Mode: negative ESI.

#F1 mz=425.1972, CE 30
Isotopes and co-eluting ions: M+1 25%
**>50%** 425.1983 [C25H29O6- precursor]
**<15%** 93.1098 273.0771 [C15H13O5-] 289.0717 [C15H13O6-] 312.1405 381.2077 [C24H29O4-]
-> Ion formula probably C25H29O6-. Estimated probability 0.83. It comes off at 6.6 min.

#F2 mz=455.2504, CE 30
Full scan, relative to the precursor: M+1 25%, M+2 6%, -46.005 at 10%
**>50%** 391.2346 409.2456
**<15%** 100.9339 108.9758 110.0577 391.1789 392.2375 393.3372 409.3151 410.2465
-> Losses from the precursor: CH2O2 to 409.2456, CH2O2 + H2O to 391.2346. No confident formula. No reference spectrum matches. It comes off at 6.6 min.

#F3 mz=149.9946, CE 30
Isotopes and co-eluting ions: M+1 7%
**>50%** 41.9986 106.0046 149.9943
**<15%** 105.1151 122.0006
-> Ion C5N3O3-, likely [M-H]- of C5HN3O3; structure open. It comes off at 6.5 min.

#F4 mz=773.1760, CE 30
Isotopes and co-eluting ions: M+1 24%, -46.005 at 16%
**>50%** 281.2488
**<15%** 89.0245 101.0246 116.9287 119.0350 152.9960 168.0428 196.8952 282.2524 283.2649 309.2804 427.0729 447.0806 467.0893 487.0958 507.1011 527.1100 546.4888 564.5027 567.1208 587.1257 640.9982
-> No confident formula. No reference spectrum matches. It comes off at 6.6 min.

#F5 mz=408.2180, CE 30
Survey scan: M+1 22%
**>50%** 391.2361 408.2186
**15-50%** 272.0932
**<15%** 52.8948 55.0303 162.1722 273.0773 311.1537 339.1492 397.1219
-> No confident formula. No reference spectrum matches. It comes off at 6.5 min.

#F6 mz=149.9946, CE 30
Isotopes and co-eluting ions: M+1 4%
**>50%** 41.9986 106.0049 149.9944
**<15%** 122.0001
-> Ion C5N3O3-, likely [M-H]- of C5HN3O3; structure open. It comes off at 6.6 min.

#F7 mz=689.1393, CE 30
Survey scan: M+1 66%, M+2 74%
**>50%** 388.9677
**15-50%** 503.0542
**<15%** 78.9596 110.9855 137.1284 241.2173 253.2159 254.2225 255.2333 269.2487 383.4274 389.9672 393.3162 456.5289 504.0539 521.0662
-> No confident formula. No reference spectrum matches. It comes off at 6.6 min.

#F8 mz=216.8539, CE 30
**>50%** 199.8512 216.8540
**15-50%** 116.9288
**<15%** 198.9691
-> Likely inorganic or metal-containing ion. A better scan would help confirm this. Estimated probability 0.78. It comes off at 6.5 min.

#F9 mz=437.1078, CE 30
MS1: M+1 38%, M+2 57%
**>50%** 161.0984 210.0736 [C14H9FN-] 269.0352 353.3892
-> Ion formula probably C24H19ClFN2O3-. Estimated probability 0.54. It comes off at 6.5 min.

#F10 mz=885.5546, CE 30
**>50%** 885.5551 [C55H73N4O6- precursor]
**<15%** 281.2486 [C18H33O2-] 283.2654 [C18H35O2-] 303.2358 333.2794 459.2543 [C30H35O4-] 476.2231 [C32H30NO3-] 487.2516 491.2453 503.2499 [C34H33NO3-•] 513.2318 515.2094 [C32H27N4O3-] 531.2441 535.2347 [C32H31N4O4-] 547.2345 [C33H31N4O4-] 548.2413 707.5049 825.5316 [C53H69N4O4-] 825.6916 826.5399 827.5568 853.5391
-> Ion formula probably C55H73N4O6-. Class: Tetrapyrroles and derivatives. Estimated probability 0.81. The spectrum may be mixed. It comes off at 6.6 min.

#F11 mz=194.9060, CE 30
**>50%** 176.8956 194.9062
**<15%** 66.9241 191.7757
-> Likely inorganic or metal-containing ion. A better scan would help confirm this. Estimated probability 0.78. It comes off at 6.6 min.

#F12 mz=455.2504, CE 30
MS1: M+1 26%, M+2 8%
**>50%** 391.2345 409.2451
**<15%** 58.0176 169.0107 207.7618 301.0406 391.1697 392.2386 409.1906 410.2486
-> Losses from the precursor: CH2O2 to 409.2451, CH2O2 + H2O to 391.2345. No confident formula. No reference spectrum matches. It comes off at 6.5 min.

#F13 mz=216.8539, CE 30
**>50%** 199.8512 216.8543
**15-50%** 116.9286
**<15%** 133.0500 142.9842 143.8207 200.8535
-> Likely inorganic or metal-containing ion. Estimated probability 0.80. It comes off at 6.6 min.

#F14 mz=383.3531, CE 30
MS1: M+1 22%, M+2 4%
**>50%** 383.3537 [C24H47O3- precursor]
**15-50%** 337.3480 [C23H45O-]
**<15%** 103.9793 128.1179 202.1190 303.3037 338.3500
-> Ion formula probably C24H47O3-. Class: Fatty Acyls. Estimated probability 0.85. It comes off at 6.5 min.

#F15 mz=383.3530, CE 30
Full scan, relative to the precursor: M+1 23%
**>50%** 383.3540 [C24H47O3- precursor]
**15-50%** 337.3485 [C23H45O-]
**<15%** 60.0531 148.9135 230.0951 277.2104 337.3973 338.3540
-> Ion formula C24H47O3-; adduct and structure open. A better scan would help confirm this. Estimated probability 0.97. It comes off at 6.6 min.

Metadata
Acquired on: Thermo Orbitrap Exploris 120
Study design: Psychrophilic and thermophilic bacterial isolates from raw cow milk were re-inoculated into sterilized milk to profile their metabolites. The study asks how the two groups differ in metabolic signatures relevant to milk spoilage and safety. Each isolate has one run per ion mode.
Material: sterilized milk culture
Treatment: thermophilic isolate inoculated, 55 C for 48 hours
Group: thermophile
Strain: isolate ER1
Method: negative ion mode
Dataset: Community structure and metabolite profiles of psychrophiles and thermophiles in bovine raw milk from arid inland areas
